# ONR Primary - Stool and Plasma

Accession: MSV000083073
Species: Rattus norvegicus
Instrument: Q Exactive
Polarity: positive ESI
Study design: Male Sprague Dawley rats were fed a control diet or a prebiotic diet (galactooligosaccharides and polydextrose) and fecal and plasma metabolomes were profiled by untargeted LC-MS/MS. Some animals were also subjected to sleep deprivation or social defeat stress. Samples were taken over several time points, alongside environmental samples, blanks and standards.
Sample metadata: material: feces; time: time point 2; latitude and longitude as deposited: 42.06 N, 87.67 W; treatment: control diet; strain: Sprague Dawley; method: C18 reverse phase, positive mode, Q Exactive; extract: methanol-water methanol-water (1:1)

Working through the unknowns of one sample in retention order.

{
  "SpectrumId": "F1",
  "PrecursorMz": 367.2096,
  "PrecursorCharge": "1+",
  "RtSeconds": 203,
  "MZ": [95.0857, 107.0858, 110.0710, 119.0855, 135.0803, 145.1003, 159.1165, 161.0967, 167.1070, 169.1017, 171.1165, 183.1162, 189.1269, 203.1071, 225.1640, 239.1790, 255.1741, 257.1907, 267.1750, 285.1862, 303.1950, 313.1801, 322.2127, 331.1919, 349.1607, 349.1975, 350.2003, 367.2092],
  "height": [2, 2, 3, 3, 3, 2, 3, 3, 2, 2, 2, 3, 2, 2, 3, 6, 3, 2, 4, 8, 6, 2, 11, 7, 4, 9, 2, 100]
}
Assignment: Ion formula probably C18H32NaO6+. This scan alone may not settle the call. (p = 0.70).
Assigned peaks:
- 367.2092 C18H32NaO6+ (precursor)
- 225.1640 C17H21+ (CH11NaO6 lost)
- 189.1269 C13H17O+ (C5H15NaO5 lost)
- 183.1162 C14H15+ (C4H17NaO6 lost)
- 171.1165 C13H15+ (C5H17NaO6 lost)
- 169.1017 C13H13+ (C5H19NaO6 lost)
- 167.1070 C10H15O2+
- 161.0967 C11H13O+
- 159.1165 C12H15+
- 145.1003 C11H13+
- 135.0803 C9H11O+
- 119.0855 C9H11+
- 107.0858 C8H11+
- 95.0857 C7H11+

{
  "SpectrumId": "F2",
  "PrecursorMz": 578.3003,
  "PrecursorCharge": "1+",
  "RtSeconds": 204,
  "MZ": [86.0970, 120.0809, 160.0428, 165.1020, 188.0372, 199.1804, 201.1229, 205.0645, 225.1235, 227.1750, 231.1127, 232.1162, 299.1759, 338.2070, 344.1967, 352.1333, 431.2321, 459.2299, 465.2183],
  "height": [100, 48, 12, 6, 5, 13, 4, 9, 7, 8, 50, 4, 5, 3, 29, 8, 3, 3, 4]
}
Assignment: Ion formula probably C28H44N5O6S+. (p = 0.65).
Assigned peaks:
- 352.1333 C16H22N3O4S+
- 231.1127 C13H15N2O2+
- 227.1750 C12H23N2O2+
- 225.1235 C11H17N2O3+
- 201.1229 C9H17N2O3+
- 199.1804 C11H23N2O+
- 188.0372 C7H10NO3S+
- 165.1020 C9H13N2O+
- 160.0428 C6H10NO2S+
- 120.0809 C8H10N+
- 86.0970 C5H12N+

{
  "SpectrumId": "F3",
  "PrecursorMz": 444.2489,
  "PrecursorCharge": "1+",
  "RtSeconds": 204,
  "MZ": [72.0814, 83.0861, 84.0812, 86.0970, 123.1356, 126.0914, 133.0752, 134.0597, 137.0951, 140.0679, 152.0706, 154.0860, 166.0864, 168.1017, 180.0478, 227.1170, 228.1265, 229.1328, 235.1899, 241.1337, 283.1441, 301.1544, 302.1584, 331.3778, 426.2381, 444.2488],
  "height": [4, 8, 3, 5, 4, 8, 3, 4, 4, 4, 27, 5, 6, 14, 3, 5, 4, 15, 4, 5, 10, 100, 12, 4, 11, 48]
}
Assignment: Ion C24H34N3O5+, likely [M+H]+ of C24H33N3O5; structure open. (p = 0.87).
Assigned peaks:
- 444.2488 C24H34N3O5+ (precursor)
- 426.2381 C24H32N3O4+ (H2O lost)
- 301.1544 C17H21N2O3+ (C7H13NO2 lost)
- 283.1441 C17H19N2O2+ (C7H15NO3 lost)
- 241.1337 C15H17N2O+
- 235.1899 C12H27O4+
- 229.1328 C14H17N2O+
- 168.1017 C9H14NO2+
- 166.0864 C9H12NO2+
- 154.0860 C8H12NO2+
- 152.0706 C8H10NO2+
- 134.0597 C8H8NO+
- 126.0914 C7H12NO+
- 86.0970 C5H12N+
- 83.0861 C6H11+

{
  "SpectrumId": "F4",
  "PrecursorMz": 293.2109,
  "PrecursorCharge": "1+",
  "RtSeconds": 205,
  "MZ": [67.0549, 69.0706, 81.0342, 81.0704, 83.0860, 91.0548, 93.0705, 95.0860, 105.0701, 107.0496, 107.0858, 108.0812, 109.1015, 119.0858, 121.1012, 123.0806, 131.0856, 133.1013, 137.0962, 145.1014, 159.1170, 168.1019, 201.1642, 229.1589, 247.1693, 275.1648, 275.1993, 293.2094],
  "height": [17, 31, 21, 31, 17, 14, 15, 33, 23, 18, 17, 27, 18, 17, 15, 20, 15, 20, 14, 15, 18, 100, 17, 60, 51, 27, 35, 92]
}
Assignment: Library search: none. No confident formula. Precursor loses C2H6O to 247.1693. By mass alone: 159.1170 C12H15+, 145.1014 C11H13+, 137.0962 C9H13O+, 133.1013 C10H13+, 131.0856 C10H11+, 123.0806 C8H11O+, 121.1012 C9H13+, 119.0858 C9H11+, 109.1015 C8H13+, 107.0858 C8H11+, 107.0496 C7H7O+, 105.0701 C8H9+, 95.0860 C7H11+, 91.0548 C7H7+, 83.0860 C6H11+, 81.0704 C6H9+.

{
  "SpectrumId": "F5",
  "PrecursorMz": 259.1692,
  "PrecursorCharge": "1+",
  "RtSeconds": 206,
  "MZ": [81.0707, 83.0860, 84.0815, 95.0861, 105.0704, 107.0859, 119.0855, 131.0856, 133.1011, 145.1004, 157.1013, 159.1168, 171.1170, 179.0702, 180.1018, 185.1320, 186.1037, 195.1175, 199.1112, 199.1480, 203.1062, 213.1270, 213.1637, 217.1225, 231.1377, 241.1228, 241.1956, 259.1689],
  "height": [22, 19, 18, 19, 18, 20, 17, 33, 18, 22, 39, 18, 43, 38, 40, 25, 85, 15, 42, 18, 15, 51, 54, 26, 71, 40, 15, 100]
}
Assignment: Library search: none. No confident formula. Precursor loses C2H4 to 231.1377, C3H6 to 217.1225, CH2O2 to 213.1637, C2H6O to 213.1270. By mass alone: 171.1170 C13H15+, 159.1168 C12H15+, 157.1013 C12H13+, 133.1011 C10H13+, 131.0856 C10H11+, 119.0855 C9H11+, 107.0859 C8H11+, 105.0704 C8H9+, 95.0861 C7H11+, 83.0860 C6H11+.

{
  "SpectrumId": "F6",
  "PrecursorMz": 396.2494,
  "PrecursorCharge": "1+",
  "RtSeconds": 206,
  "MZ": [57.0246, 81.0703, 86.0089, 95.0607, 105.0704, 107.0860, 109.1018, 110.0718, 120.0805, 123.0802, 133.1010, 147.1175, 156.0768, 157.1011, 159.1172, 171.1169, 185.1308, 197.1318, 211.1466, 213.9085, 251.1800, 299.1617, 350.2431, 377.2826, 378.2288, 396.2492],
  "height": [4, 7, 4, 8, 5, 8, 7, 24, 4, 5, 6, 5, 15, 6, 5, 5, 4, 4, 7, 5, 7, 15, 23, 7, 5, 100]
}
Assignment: Ion formula probably C20H34N3O5+. (p = 0.57).
Assigned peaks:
- 396.2492 C20H34N3O5+ (precursor)
- 350.2431 C19H32N3O3+ (CH2O2 lost)
- 251.1800 C19H23+ (CH11N3O5 lost)
- 197.1318 C15H17+ (C5H17N3O5 lost)
- 171.1169 C13H15+
- 159.1172 C12H15+
- 157.1011 C12H13+
- 156.0768 C6H10N3O2+
- 147.1175 C11H15+
- 133.1010 C10H13+
- 123.0802 C8H11O+
- 120.0805 C8H10N+
- 110.0718 C5H8N3+
- 109.1018 C8H13+
- 107.0860 C8H11+
- 105.0704 C8H9+
- 95.0607 C5H7N2+
- 81.0703 C6H9+
Ranked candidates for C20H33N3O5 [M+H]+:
- O=C(O)CCCCCCCCCCCCC(=O)NC(Cc1cnc[nH]1)C(=O)O (in silico), p=11%
- not listed, p=89%

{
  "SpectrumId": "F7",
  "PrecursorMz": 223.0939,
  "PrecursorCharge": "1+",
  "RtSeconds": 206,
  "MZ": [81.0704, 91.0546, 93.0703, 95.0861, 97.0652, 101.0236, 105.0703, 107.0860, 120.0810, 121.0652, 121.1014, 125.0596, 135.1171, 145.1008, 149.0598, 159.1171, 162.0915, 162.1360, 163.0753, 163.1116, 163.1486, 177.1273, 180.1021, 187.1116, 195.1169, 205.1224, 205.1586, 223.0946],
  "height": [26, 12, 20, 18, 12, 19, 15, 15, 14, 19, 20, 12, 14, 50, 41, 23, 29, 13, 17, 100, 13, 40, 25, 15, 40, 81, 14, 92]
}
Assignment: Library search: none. No confident formula. By mass alone: 125.0596 C7H9O2+, 121.1014 C9H13+, 120.0810 C8H10N+, 107.0860 C8H11+, 101.0236 C4H5O3+, 97.0652 C6H9O+, 95.0861 C7H11+, 93.0703 C7H9+, 81.0704 C6H9+.

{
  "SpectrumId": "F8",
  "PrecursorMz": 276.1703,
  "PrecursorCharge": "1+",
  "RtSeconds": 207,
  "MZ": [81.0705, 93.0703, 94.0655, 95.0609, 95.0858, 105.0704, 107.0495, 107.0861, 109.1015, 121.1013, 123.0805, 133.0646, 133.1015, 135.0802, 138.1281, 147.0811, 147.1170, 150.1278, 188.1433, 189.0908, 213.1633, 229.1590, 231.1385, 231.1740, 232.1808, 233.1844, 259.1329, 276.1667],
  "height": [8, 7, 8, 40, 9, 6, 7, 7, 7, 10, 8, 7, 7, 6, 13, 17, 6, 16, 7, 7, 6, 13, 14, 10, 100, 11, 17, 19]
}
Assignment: Ion formula C15H22N3O2+; adduct and structure open. This scan alone may not settle the call. (p = 0.93).
Assigned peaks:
- 232.1808 C14H22N3+ (CO2 lost)
- 231.1740 C14H21N3+•
- 189.0908 C12H13O2+ (C3H9N3 lost)
- 188.1433 C13H18N+ (C2H4N2O2 lost)
- 150.1278 C10H16N+ (C5H6N2O2 lost)
- 147.1170 C11H15+ (C4H7N3O2 lost)
- 147.0811 C10H11O+ (C5H11N3O lost)
- 138.1281 C9H16N+ (C6H6N2O2 lost)
- 135.0802 C9H11O+ (C6H11N3O lost)
- 133.1015 C10H13+ (C5H9N3O2 lost)
- 133.0646 C9H9O+ (C6H13N3O lost)
- 123.0805 C8H11O+ (C7H11N3O lost)
- 121.1013 C9H13+ (C6H9N3O2 lost)
- 109.1015 C8H13+ (C7H9N3O2 lost)
- 107.0861 C8H11+ (C7H11N3O2 lost)
- 107.0495 C7H7O+ (C8H15N3O lost)
- 105.0704 C8H9+ (C7H13N3O2 lost)
- 95.0858 C7H11+ (C8H11N3O2 lost)
- 95.0609 C5H7N2+ (C10H15NO2 lost)
- 94.0655 C6H8N+ (C9H14N2O2 lost)
- 93.0703 C7H9+ (C8H13N3O2 lost)
- 81.0705 C6H9+ (C9H13N3O2 lost)
Ranked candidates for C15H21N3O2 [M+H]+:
- CCCCCc1cccn1C(Cc1cnc[nH]1)C(=O)O (in silico), p=10%
- not listed, p=90%
